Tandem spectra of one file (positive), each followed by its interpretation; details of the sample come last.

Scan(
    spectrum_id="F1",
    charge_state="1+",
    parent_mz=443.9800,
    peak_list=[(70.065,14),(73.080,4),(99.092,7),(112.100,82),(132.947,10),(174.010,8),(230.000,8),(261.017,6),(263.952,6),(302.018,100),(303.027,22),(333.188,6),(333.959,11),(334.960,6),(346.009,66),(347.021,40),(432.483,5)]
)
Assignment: By mass alone: 99.092 C5H11N2+, 70.065 C4H8N+. Elutes at 30 s.

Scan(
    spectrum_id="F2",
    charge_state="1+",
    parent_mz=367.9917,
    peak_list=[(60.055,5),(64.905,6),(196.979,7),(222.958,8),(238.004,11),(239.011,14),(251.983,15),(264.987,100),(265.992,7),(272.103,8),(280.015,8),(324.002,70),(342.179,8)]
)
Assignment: Reads as iron adduct ion (FeC9H14NO11+). Elutes at 103 s.

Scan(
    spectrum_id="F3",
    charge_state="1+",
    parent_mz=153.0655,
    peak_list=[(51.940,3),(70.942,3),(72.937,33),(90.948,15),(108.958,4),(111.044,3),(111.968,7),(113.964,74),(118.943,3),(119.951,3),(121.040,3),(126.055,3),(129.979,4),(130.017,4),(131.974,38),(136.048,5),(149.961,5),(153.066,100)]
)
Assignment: Ion formula C7H9N2O2+; adduct and structure open. Some main peaks are unassigned, so the spectrum may be mixed. Elutes at 24 s.

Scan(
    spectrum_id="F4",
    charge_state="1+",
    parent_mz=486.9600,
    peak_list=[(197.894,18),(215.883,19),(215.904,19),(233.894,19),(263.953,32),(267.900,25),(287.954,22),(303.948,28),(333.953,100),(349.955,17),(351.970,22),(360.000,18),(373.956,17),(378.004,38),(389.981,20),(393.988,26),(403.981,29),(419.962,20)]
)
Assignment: Likely inorganic or metal-containing ion. Elutes at 28 s.

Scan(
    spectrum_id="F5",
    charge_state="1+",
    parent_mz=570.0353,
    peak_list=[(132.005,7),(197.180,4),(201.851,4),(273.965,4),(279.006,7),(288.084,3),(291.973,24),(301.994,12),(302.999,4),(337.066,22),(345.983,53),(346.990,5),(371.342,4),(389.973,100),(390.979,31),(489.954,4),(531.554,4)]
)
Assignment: Likely inorganic or metal-containing ion. Elutes at 24 s.

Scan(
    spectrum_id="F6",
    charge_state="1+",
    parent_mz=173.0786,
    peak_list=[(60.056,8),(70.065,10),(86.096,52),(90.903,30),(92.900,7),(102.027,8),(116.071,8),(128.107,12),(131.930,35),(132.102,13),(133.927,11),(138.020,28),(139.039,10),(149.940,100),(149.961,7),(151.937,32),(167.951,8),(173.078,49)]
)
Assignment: By mass alone: 116.071 C5H10NO2+, 70.065 C4H8N+. Elutes at 24 s.

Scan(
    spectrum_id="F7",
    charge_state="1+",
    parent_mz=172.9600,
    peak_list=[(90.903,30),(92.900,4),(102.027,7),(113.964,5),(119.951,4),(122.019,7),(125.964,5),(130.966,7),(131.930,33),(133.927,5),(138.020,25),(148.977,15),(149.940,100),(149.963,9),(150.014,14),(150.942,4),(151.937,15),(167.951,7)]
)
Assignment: Likely inorganic or metal-containing ion. Elutes at 36 s.

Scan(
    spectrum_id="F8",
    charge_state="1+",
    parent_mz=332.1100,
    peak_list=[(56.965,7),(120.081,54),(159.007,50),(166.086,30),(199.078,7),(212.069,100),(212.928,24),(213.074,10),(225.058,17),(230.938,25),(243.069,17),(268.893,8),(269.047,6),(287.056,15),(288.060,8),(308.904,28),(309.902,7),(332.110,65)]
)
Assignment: Ion formula C12H23KNO7+; adduct and structure open. Another ion of the same compound would help confirm this. Elutes at 26 s.

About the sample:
Sample origin: Homo sapiens
MS platform: Q Exactive
Preparation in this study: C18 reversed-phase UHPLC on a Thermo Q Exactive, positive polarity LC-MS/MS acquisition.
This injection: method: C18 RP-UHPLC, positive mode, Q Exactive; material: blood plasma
Project: ONR HumanStudy
